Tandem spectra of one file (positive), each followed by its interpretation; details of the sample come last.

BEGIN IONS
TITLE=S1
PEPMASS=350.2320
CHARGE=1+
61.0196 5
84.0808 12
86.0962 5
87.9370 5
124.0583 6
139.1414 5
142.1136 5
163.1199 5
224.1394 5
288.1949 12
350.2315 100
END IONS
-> Fragment formulas: 288.1949 C18H26NO2+, 86.0962 C5H12N+, 84.0808 C5H10N+. Best ion formula, uncertain: C20H32NO4+. tR 193 s.

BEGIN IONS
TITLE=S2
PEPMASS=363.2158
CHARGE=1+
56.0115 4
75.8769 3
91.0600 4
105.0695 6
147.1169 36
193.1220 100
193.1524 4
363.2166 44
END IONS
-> Peaks explained: 193.1220 C12H17O2+, 147.1169 C11H15+, 105.0695 C8H9+. Likely formula C21H30O5 ([M+H]+, ion C21H31O5+). tR 188 s.

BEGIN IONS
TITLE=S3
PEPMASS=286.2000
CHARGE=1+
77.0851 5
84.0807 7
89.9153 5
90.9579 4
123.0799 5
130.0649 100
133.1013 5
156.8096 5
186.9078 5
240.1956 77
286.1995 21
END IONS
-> Precursor loses CH2O2 to 240.1956. Fragments: 240.1956 C14H26NO2+, 133.1013 C10H13+, 130.0649 C9H8N+, 123.0799 C8H11O+, 84.0807 C5H10N+. Best ion formula, uncertain: C15H28NO4+. Likely class: Carboxylic acids and derivatives. tR 193 s.

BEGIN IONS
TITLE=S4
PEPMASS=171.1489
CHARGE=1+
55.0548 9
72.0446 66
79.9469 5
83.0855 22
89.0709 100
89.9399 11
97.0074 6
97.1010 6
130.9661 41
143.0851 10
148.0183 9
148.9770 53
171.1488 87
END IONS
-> Peaks explained: 97.1010 C7H13+, 89.0709 C3H9N2O+, 83.0855 C6H11+, 72.0446 C3H6NO+, 55.0548 C4H7+. Tentatively 3-Cyclohexyl-1,1-dimethylurea, CN(C)C(=O)NC1CCCCC1 (C9H18N2O, [M+H]+). tR 189 s.
Candidates for C9H18N2O [M+H]+, with the chance of each: 0.58 3-Cyclohexyl-1,1-dimethylurea, CN(C)C(=O)NC1CCCCC1; 0.42 none of these

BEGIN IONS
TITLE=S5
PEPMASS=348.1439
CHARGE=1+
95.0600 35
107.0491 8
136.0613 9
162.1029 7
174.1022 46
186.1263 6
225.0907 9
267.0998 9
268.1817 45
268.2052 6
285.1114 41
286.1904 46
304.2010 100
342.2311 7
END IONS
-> Composition C18H22NO6+; not identified further. A better scan would help confirm this. Some main peaks are unassigned, so the spectrum may be mixed. tR 197 s.

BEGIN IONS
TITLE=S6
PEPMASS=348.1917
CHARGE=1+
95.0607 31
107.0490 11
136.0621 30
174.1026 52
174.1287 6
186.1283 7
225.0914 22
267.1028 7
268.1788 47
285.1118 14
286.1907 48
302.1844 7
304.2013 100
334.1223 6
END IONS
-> Precursor loses CO2 to 304.2013. Tentative formulas, best first: C18H26N3O4+ (score 0.59, explains 68%). Top candidate: [M+H]+ of C18H25N3O4. If C18H26N3O4+: peaks explained: 304.2013 C17H26N3O2+, 286.1907 C17H24N3O+, 174.1026 C10H12N3+, 95.0607 C5H7N2+. tR 198 s.

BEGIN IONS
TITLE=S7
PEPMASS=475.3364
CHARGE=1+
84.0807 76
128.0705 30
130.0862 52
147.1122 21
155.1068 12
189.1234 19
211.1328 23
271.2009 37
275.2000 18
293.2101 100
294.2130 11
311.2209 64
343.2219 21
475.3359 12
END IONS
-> Assigned ions: 311.2209 C18H31O4+, 84.0807 C5H10N+. Best ion formula, uncertain: C24H47N2O7+. tR 205 s.

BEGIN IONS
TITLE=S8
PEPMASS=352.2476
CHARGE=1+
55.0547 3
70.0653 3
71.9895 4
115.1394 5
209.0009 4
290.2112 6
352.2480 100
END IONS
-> Main product ions: 290.2112 C18H28NO2+, 70.0653 C4H8N+, 55.0547 C4H7+. Best ion formula, uncertain: C20H34NO4+. tR 208 s.
Candidates for C20H33NO4 [M+H]+, with the chance of each: 0.13 CCCC(=NOCC)C1=C(O)CC2(CCCCCCCCC2)OC1=O; 0.87 none of these

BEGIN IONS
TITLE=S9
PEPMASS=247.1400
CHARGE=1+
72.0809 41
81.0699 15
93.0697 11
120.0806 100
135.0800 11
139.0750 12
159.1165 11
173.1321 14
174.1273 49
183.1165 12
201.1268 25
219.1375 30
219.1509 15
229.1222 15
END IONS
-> Small ions: 174.1273 C12H16N+, 173.1321 C13H17+, 135.0800 C9H11O+, 120.0806 C8H10N+, 93.0697 C7H9+, 81.0699 C6H9+, 72.0809 C4H10N+. Commonly read as 120.0806 (phenylalanine immonium), though other structures fit. tR 197 s.

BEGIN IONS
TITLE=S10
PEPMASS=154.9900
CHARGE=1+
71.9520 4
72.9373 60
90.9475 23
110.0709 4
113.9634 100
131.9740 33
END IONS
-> Reads as inorganic or metal-containing ion. tR 188 s.

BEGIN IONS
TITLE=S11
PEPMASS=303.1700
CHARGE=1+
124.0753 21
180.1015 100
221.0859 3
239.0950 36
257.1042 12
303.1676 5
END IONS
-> Peaks explained: 180.1015 C10H14NO2+, 124.0753 C7H10NO+. Best ion formula, uncertain: C17H23N2O3+. tR 187 s.

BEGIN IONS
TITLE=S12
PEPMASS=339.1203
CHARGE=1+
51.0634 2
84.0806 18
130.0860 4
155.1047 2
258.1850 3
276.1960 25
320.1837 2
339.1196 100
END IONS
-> Small ions: 130.0860 C6H12NO2+, 84.0806 C5H10N+. Commonly read as 84.0806 (lysine or pipecolate immonium), though other structures fit. tR 195 s.

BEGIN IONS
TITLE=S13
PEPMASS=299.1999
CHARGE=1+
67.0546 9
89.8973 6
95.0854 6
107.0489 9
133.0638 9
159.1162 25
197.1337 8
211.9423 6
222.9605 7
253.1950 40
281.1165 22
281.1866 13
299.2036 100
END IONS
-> Precursor loses CH2O2 to 253.1950. Small ions: 159.1162 C12H15+, 107.0489 C7H7O+, 95.0854 C7H11+, 67.0546 C5H7+. tR 198 s.

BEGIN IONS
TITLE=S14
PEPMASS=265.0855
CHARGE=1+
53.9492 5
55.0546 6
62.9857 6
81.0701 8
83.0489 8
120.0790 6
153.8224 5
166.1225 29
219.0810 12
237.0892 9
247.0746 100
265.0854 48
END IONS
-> Precursor loses H2O to 247.0746, CH2O2 to 219.0810. Fragment formulas: 247.0746 C17H11O2+, 219.0810 C16H11O+, 83.0489 C5H7O+. Best ion formula, uncertain: C17H13O3+. tR 192 s.

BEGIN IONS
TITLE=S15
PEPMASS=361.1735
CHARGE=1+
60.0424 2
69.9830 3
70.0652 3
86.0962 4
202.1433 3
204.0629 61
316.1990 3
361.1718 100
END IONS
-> Small ions: 86.0962 C5H12N+, 70.0652 C4H8N+. tR 205 s.

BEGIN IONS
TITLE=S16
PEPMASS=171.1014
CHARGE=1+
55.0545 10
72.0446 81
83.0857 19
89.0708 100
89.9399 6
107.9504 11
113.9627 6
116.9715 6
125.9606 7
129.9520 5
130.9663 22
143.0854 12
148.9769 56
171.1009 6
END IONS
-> Peaks explained: 83.0857 C6H11+, 55.0545 C4H7+. Composition C9H15O3+; not identified further. Some main peaks are unassigned, so the spectrum may be mixed. tR 197 s.

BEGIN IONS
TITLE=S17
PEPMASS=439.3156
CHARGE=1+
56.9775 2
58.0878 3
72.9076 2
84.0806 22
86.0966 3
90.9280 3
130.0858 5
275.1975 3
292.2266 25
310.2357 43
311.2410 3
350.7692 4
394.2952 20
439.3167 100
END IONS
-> Precursor loses CH3NO to 394.2952. Best ion formula, uncertain: C24H43N2O5+. A better scan would help confirm this. tR 205 s.

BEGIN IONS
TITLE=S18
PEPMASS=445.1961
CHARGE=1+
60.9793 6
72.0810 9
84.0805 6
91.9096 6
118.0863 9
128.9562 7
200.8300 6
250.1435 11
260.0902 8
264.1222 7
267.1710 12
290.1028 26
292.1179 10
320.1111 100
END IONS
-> Tentative formulas, best first: C23H29N2O7+ (score 0.69, explains 80%). Top candidate: [M+H]+ of C23H28N2O7. If C23H29N2O7+: peaks explained: 320.1111 C16H18NO6+, 290.1028 C15H16NO5+, 267.1710 C14H23N2O3+. tR 204 s.

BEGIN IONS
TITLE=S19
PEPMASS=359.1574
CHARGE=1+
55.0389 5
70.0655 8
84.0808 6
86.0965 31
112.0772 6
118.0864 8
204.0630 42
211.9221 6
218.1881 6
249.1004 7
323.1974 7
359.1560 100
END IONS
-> Likely formula C17H24N2O5 ([M+Na]+, ion C17H24N2NaO5+). A better scan would help confirm this. tR 191 s.

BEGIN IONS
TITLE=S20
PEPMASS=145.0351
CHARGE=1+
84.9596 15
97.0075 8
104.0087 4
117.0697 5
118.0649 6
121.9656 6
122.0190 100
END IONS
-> Not annotated. tR 187 s.

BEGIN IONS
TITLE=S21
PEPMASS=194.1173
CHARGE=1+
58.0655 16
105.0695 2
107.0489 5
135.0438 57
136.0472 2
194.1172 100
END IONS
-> Precursor loses C3H9N to 135.0438. Main product ions: 135.0438 C8H7O2+, 107.0489 C7H7O+, 58.0655 C3H8N+. [M]+ of C11H16NO2; a weak lead is (4-carboxyphenyl)methyl-trimethylazanium, C[N+](C)(C)Cc1ccc(C(=O)O)cc1 or something close to it. tR 188 s.
Candidates for C11H16NO2 [M]+, with the chance of each: 0.49 (4-carboxyphenyl)methyl-trimethylazanium, C[N+](C)(C)Cc1ccc(C(=O)O)cc1; 0.06 (3-carboxyphenyl)methyl-trimethylazanium, C[N+](C)(C)Cc1cccc(C(=O)O)c1; 0.45 none of these

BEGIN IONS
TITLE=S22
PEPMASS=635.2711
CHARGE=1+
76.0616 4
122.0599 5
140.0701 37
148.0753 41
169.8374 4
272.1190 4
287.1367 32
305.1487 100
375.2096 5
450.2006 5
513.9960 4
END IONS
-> Likely formula C31H40N2O12 ([M+H]+, ion C31H41N2O12+). What was isolated is the M+2 isotope of that ion. tR 184 s.

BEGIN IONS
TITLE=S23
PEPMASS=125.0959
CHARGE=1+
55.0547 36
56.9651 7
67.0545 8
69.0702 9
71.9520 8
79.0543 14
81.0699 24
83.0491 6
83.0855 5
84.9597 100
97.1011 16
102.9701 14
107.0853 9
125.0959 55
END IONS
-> Precursor loses CO to 97.1011, C2H6O to 79.0543. Main product ions: 81.0699 C6H9+, 55.0547 C4H7+. Likely formula C8H12O ([M+H]+, ion C8H13O+). tR 195 s.

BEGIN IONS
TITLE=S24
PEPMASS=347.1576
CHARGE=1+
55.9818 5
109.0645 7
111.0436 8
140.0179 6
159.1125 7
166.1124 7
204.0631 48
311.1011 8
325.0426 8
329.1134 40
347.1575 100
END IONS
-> Small ions: 159.1125 C7H15N2O2+, 109.0645 C7H9O+. tR 187 s.

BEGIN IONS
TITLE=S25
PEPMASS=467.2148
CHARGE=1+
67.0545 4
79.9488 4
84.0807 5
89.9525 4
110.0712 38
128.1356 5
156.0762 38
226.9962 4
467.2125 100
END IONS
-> Tentatively JBIR-94, COc1cc(CCC(=O)NCCCCNC(=O)CCc2ccc(O)c(OC)c2)ccc1O (C24H32N2O6, [M+Na]+). Likely class: Phenols. This ion alone may not settle the call. tR 203 s.

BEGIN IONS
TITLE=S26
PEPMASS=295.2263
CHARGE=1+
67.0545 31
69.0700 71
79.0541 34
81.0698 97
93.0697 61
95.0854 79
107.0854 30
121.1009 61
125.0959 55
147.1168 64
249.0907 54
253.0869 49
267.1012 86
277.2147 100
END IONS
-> Small ions: 147.1168 C11H15+, 125.0959 C8H13O+, 121.1009 C9H13+, 95.0854 C7H11+, 93.0697 C7H9+, 81.0698 C6H9+, 79.0541 C6H7+, 69.0700 C5H9+. tR 210 s.

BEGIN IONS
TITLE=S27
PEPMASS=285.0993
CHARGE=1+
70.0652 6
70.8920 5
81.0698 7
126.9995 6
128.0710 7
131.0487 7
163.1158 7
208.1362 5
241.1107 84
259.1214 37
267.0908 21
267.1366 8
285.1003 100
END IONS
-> Precursor loses CO2 to 241.1107. Small ions: 128.0710 C6H10NO2+, 81.0698 C6H9+, 70.0652 C4H8N+. tR 202 s.

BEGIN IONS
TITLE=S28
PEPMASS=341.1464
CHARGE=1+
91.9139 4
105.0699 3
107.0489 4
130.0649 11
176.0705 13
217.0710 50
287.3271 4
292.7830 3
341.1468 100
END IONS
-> Likely formula C17H22N2O4 ([M+Na]+, ion C17H22N2NaO4+). A better scan would help confirm this. tR 210 s.

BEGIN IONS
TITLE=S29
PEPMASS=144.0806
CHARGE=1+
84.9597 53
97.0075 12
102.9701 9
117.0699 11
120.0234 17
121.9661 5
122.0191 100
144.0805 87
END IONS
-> Precursor loses HCN to 117.0699. Composition C10H10N+; not identified further. This ion alone may not settle the call. Some main peaks are unassigned, so the spectrum may be mixed. tR 191 s.

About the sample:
Species: Mus musculus
Acquired on: Q Exactive
This injection: material: stool; latitude and longitude as deposited: 42.06 N, 87.67 W; treatment: BBS (control); strain: C57BL/6N; time: pre sleep deprivation; sleep: sleep deprivation; extract: methanol-water (1:1); method: C18 reverse phase, positive mode, Q Exactive
Dataset: ONR Primary - Stool
Keywords: sleep, GNPS, ONR, Stool, Metabolomics
